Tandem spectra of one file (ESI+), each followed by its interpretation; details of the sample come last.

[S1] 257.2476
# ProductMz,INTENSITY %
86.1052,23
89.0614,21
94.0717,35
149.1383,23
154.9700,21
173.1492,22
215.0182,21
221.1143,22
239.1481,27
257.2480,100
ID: Tentative composition C16H33O2+. Some main peaks are unassigned, so the spectrum may be mixed. Retention time: 122 s.

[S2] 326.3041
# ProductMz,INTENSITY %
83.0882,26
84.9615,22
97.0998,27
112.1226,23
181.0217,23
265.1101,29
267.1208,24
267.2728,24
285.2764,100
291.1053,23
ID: Tentative composition C20H40NO2+. Some main peaks are unassigned, so the spectrum may be mixed. Retention time: 108 s.

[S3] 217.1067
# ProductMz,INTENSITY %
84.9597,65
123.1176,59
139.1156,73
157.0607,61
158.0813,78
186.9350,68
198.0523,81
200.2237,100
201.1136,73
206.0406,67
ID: Fragments with one fitting formula: 157.0607 C6H9N2O3+. Retention time: 137 s.

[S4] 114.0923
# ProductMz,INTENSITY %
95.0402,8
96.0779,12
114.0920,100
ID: Ion formula C6H12NO+; adduct and structure open. This scan alone may not settle the call. Retention time: 126 s.

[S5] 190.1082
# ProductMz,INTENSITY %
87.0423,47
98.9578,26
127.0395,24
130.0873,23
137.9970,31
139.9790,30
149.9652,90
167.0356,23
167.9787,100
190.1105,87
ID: Neutral losses: C2H4O2 to 130.0873. Fragments with one fitting formula: 130.0873 C6H12NO2+. Retention time: 135 s.

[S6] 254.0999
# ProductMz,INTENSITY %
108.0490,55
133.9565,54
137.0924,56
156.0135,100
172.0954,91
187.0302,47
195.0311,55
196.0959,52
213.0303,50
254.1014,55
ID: Tentative composition C10H17NNaO5+. Another ion of the same compound would help confirm this. Some main peaks are unassigned, so the spectrum may be mixed. Retention time: 133 s.

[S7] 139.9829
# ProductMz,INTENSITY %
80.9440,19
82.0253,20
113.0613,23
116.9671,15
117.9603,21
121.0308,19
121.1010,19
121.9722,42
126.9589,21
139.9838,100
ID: Neutral losses: H2O to 121.9722. Retention time: 127 s.

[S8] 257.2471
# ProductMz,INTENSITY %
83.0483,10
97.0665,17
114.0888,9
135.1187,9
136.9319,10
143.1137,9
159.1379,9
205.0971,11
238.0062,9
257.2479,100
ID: Tentative composition C16H33O2+. Retention time: 118 s.

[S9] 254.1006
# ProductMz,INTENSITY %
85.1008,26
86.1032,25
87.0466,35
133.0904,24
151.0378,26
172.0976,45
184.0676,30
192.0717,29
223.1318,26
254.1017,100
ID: Tentative composition C10H17NNaO5+. Another ion of the same compound would help confirm this. Some main peaks are unassigned, so the spectrum may be mixed. Retention time: 128 s.

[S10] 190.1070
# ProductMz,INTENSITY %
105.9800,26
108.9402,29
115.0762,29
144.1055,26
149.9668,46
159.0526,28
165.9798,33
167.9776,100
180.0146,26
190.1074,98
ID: Ion formula C8H16NO4+; adduct and structure open. This scan alone may not settle the call. Some main peaks are unassigned, so the spectrum may be mixed. Retention time: 145 s.

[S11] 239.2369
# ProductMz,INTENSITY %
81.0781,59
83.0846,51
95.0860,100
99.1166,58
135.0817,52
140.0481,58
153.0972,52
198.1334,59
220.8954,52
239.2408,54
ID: Tentative composition C16H31O+. Some main peaks are unassigned, so the spectrum may be mixed. Retention time: 124 s.

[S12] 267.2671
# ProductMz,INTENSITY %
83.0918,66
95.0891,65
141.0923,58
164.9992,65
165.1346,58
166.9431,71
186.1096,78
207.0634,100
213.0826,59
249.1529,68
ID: Tentative composition C18H35O+. This scan alone may not settle the call. Some main peaks are unassigned, so the spectrum may be mixed. Retention time: 125 s.

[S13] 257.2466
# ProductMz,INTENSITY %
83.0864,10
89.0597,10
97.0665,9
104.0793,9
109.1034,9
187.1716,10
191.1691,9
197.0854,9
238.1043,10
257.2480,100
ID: Ion formula C16H33O2+; adduct and structure open. This scan alone may not settle the call. Retention time: 119 s.

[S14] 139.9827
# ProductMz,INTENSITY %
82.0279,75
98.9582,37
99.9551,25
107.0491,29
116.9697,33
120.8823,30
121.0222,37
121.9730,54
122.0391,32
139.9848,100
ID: Neutral losses: H2O to 121.9730. Retention time: 119 s.

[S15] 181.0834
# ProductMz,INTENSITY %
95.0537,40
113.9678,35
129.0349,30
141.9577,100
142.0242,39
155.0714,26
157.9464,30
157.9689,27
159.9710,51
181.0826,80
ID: Ion formula C8H14NaO3+; adduct and structure open. Another ion of the same compound would help confirm this. Some main peaks are unassigned, so the spectrum may be mixed. Retention time: 126 s.

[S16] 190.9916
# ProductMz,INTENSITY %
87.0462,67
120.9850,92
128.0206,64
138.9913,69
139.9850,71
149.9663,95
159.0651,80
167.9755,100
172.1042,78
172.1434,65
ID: Not annotated. Retention time: 142 s.

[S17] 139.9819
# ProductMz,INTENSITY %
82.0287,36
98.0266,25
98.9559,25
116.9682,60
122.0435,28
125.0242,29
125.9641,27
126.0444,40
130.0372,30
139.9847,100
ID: Not annotated. Retention time: 125 s.

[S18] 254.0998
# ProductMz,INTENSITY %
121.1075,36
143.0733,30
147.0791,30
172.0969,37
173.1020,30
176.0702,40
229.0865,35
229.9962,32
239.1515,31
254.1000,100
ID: Tentative composition C10H17NNaO5+. Another ion of the same compound would help confirm this. Some main peaks are unassigned, so the spectrum may be mixed. Retention time: 135 s.

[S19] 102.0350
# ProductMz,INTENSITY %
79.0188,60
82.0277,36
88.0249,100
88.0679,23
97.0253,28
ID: Neutral losses: HF to 82.0277. Retention time: 107 s.

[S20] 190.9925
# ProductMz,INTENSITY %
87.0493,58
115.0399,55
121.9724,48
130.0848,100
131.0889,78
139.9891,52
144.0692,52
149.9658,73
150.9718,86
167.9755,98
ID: No confident match or formula. Retention time: 114 s.

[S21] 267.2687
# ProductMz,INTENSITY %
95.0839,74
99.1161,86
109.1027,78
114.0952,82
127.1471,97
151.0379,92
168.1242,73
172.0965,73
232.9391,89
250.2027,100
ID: Tentative composition C18H35O+. Some main peaks are unassigned, so the spectrum may be mixed. Retention time: 136 s.

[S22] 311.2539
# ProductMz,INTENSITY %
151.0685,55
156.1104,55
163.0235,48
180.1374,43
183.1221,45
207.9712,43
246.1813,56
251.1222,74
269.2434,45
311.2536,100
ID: Neutral losses: C2H2O to 269.2434. Retention time: 110 s.

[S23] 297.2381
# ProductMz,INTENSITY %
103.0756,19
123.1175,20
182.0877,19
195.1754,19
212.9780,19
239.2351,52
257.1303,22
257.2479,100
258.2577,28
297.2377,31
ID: Fragments with one fitting formula: 123.1175 C9H15+. Retention time: 131 s.

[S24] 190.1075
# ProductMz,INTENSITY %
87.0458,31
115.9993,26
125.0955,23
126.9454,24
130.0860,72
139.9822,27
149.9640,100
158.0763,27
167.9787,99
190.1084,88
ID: Tentative composition C8H16NO4+. Some main peaks are unassigned, so the spectrum may be mixed. Retention time: 116 s.

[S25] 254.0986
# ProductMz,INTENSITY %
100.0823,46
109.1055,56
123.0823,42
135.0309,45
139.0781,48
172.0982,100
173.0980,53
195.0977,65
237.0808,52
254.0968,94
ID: No confident match or formula. Retention time: 137 s.

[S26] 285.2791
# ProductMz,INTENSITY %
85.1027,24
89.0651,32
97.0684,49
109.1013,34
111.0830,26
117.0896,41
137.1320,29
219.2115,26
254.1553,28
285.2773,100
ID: Ion formula C18H37O2+; adduct and structure open. Some main peaks are unassigned, so the spectrum may be mixed. Retention time: 118 s.

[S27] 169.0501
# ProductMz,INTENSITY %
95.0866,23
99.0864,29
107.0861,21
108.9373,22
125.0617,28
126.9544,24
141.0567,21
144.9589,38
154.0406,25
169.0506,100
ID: Ion formula C8H9O4+; adduct and structure open. This scan alone may not settle the call. Some main peaks are unassigned, so the spectrum may be mixed. Retention time: 145 s.

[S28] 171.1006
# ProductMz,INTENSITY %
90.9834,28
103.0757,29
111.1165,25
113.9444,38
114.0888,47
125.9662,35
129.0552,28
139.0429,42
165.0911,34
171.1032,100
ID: Fragments with one fitting formula: 129.0552 C6H9O3+, 111.1165 C8H15+, 103.0757 C5H11O2+. Retention time: 135 s.

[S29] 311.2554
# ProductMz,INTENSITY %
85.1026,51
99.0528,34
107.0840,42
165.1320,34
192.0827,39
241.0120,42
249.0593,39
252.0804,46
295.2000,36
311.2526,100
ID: No annotation. Retention time: 139 s.

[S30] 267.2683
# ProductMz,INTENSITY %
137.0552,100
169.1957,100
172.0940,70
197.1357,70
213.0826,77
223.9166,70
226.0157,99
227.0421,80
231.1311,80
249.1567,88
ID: Tentative composition C18H35O+. Some main peaks are unassigned, so the spectrum may be mixed. Retention time: 127 s.

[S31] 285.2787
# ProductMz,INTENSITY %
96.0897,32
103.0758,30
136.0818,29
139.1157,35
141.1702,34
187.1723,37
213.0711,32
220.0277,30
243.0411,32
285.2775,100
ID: Tentative composition C18H37O2+. Some main peaks are unassigned, so the spectrum may be mixed. Retention time: 121 s.

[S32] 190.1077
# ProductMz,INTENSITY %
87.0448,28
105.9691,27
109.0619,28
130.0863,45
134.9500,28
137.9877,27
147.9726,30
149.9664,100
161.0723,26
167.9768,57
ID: Tentative composition C8H16NO4+. Some main peaks are unassigned, so the spectrum may be mixed. Retention time: 128 s.

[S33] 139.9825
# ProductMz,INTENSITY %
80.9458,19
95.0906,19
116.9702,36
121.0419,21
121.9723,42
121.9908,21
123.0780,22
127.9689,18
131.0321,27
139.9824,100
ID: Neutral losses: H2O to 121.9723. Retention time: 138 s.

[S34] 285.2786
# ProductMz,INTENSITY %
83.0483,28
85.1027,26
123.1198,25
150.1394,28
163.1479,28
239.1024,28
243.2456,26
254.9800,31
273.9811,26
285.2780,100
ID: Tentative composition C18H37O2+. Some main peaks are unassigned, so the spectrum may be mixed. Retention time: 119 s.

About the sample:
Source: Homo sapiens
MS platform: maXis
Preparation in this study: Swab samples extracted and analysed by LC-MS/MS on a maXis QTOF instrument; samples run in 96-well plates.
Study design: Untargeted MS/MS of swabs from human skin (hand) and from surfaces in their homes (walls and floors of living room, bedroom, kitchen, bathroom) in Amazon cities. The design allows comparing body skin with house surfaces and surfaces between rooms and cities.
Material: skin of right hand
Project: Amazon skin and environmental samples
